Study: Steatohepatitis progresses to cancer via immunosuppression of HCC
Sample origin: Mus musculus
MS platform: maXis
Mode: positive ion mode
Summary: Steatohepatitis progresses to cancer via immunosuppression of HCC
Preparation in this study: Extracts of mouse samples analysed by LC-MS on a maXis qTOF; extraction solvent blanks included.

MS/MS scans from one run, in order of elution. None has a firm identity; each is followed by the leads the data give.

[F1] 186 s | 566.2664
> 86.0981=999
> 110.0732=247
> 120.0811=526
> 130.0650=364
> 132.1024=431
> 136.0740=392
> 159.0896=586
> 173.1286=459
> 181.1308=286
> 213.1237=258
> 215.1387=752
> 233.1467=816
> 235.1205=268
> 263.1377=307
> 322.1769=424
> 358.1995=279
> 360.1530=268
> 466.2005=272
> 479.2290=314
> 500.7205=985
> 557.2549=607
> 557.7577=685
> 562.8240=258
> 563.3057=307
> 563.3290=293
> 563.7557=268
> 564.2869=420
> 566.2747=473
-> Fragments with one fitting formula: 130.0650 C9H8N+, 120.0811 C8H10N+. Often a marker: 130.0650 (indole methylene), 120.0811 (phenylalanine immonium); isomers are possible. No confident formula. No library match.

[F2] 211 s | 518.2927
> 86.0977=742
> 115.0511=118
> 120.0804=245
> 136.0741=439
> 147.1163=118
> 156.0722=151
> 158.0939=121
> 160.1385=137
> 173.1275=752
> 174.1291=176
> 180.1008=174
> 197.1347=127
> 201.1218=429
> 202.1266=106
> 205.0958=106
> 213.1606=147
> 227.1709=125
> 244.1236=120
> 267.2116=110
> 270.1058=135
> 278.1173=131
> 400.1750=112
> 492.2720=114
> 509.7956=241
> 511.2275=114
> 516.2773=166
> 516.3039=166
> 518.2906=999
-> Fragments with one fitting formula: 147.1163 C11H15+, 120.0804 C8H10N+. Often a marker: 120.0804 (phenylalanine immonium); isomers are possible. No confident formula. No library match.

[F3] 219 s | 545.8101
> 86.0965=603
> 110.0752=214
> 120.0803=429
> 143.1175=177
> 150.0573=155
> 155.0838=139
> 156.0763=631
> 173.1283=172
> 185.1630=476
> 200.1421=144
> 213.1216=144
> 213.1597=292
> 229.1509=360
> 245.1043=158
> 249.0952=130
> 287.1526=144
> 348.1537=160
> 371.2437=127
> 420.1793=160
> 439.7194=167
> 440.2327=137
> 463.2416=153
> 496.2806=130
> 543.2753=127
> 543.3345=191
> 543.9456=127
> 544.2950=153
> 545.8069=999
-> Fragments with one fitting formula: 86.0965 C5H12N+. Often a marker: 86.0965 (leucine or isoleucine immonium); isomers are possible. No confident formula. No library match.

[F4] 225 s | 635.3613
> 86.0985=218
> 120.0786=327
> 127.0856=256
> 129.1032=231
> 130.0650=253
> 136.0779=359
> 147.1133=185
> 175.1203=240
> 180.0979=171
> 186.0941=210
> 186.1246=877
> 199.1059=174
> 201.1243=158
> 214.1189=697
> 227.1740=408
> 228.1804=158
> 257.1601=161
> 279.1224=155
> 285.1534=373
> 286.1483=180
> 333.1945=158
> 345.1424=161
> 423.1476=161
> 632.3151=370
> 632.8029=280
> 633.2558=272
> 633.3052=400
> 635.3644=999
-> Fragments with one fitting formula: 130.0650 C9H8N+, 129.1032 C6H13N2O+. Often a marker: 130.0650 (indole methylene); isomers are possible. No confident formula. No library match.

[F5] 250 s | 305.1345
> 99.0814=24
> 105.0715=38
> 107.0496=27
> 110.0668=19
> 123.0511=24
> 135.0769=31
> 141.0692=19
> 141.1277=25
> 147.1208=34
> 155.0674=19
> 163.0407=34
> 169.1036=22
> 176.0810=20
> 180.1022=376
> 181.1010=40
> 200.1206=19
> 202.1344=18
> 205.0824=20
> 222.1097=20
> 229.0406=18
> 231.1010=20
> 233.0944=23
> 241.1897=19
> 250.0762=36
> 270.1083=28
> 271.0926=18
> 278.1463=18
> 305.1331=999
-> Composition C15H22NaO5+; not identified further. Another ion of the same compound would help confirm this.

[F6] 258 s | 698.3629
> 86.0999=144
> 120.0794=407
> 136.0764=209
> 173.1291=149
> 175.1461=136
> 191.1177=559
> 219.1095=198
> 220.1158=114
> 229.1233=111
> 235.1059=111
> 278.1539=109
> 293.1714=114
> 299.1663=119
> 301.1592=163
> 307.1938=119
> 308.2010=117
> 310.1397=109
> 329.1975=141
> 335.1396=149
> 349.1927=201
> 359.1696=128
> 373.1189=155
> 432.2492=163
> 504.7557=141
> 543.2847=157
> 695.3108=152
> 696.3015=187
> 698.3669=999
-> Fragments with one fitting formula: 136.0764 C8H10NO+. Often a marker: 136.0764 (tyrosine immonium); isomers are possible. No confident formula. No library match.

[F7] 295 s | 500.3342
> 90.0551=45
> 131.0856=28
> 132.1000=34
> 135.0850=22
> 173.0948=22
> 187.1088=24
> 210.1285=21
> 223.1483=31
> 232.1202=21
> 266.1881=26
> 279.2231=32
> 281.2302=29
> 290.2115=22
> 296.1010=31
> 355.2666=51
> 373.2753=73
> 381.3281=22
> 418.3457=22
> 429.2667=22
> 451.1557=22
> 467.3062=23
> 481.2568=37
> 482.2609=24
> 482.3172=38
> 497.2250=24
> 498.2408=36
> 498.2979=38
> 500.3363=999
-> Fragments with one fitting formula: 131.0856 C10H11+, 90.0551 C3H8NO2+. No confident formula. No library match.

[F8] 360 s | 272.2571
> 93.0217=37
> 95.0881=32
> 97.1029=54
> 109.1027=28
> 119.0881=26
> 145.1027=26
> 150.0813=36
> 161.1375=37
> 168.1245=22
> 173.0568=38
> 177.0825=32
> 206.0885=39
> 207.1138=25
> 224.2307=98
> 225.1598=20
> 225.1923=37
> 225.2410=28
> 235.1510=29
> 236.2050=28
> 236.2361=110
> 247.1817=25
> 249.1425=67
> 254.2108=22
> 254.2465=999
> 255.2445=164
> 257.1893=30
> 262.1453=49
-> Likely formula C16H33NO2 ([M+H]+, ion C16H34NO2+). A better scan would help confirm this. Estimated probability 0.77.
Assigned peaks: 254.2465 C16H32NO+ | 236.2361 C16H30N+

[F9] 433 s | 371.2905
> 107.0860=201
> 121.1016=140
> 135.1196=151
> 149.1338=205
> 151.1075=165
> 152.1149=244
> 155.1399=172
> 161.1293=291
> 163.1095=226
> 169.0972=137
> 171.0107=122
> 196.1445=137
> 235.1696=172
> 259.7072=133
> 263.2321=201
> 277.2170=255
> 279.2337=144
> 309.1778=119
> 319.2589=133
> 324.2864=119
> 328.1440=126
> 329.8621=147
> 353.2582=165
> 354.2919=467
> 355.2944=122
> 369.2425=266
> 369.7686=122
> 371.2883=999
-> Fragments with one fitting formula: 121.1016 C9H13+, 107.0860 C8H11+. No confident formula. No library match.

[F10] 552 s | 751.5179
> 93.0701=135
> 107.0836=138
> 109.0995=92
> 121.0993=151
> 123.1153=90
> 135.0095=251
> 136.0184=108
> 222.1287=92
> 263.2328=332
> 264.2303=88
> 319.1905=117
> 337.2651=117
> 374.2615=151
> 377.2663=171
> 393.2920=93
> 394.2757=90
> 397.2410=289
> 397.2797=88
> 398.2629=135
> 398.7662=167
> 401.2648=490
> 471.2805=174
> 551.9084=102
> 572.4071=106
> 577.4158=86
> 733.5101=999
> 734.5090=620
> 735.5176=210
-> Neutral losses: H2O to 733.5101. Fragments with one fitting formula: 93.0701 C7H9+. No confident formula. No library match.

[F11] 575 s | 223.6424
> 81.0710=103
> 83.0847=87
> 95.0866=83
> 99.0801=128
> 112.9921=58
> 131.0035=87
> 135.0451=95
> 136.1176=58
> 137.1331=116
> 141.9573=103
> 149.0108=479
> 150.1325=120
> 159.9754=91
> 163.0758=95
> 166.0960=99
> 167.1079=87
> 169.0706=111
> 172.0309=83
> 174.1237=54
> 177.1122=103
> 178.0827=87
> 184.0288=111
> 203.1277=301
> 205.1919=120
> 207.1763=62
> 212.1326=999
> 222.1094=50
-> No confident formula. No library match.

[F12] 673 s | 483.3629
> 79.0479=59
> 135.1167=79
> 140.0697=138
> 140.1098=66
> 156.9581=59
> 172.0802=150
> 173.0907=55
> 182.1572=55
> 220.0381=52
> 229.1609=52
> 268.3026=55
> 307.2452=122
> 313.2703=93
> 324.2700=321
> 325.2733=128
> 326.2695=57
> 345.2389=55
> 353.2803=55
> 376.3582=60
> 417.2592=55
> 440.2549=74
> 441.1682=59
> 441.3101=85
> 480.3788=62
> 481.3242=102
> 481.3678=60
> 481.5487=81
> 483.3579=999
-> Fragments with one fitting formula: 135.1167 C10H15+. No confident formula. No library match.

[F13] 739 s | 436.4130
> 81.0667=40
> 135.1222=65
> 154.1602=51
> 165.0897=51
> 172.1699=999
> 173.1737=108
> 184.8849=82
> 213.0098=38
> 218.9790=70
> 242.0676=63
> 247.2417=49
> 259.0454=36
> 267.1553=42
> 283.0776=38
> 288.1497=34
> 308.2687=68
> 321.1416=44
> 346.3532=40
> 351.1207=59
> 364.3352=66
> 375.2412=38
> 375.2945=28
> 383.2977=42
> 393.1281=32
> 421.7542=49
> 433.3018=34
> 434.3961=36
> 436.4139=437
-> Formula candidates: C28H54NO2+ (36% of fragment height). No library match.
